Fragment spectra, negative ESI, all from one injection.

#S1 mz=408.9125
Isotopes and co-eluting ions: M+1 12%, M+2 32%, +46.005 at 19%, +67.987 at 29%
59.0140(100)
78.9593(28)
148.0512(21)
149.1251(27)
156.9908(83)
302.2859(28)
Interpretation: Formula candidates: C11H4BrF2N2O8- (48% of fragment height). Eluted at 1.4 min. Energy setting: 40.

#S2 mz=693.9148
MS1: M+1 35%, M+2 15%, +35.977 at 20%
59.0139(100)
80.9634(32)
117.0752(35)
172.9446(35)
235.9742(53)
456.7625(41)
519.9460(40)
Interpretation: Reads as inorganic or metal-containing ion. Eluted at 1.5 min. Energy setting: 40.

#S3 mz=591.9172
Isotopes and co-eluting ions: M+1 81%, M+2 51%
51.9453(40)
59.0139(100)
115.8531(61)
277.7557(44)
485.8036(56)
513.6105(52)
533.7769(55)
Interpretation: Reads as inorganic or metal-containing ion. Eluted at 1.5 min. Energy setting: 40.

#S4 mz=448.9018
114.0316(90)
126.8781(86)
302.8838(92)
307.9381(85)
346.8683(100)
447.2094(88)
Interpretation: Reads as inorganic or metal-containing ion. Eluted at 2.1 min. Energy setting: 40.

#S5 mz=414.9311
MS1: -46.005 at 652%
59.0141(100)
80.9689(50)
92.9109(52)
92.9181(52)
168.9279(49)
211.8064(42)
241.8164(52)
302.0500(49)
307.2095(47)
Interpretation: Reads as inorganic or metal-containing ion. Eluted at 2.5 min. Energy setting: 40.

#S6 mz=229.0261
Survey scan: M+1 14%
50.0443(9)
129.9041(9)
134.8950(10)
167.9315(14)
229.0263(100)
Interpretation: Reads as inorganic or metal-containing ion. Eluted at 5.5 min. Energy setting: 40.

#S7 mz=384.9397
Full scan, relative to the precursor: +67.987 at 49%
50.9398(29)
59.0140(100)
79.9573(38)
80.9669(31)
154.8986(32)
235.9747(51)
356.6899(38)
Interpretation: Reads as inorganic or metal-containing ion. Eluted at 5.8 min. Energy setting: 40.

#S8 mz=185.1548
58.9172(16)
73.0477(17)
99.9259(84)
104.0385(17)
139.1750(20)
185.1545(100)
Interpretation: Ion formula probably C11H21O2-. The spectrum may be mixed. Eluted at 8.4 min. Energy setting: 40.

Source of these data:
Species: Mus musculus
MS platform: Thermo Q Exactive HF hybrid Orbitrap
Preparation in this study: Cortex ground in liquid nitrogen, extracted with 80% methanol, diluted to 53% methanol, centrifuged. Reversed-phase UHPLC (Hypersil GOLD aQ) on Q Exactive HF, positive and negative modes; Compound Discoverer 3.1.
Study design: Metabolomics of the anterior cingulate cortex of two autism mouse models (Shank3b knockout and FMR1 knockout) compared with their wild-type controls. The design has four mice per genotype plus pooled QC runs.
This injection: material: anterior cingulate cortex; genotype: Shank3b knockout; chromatography: Reversed phase; Thermo Hypersil GOLD aQ (100 x 2.1mm,1.9um); sample source: Anterior Cingulate Cortex
Title: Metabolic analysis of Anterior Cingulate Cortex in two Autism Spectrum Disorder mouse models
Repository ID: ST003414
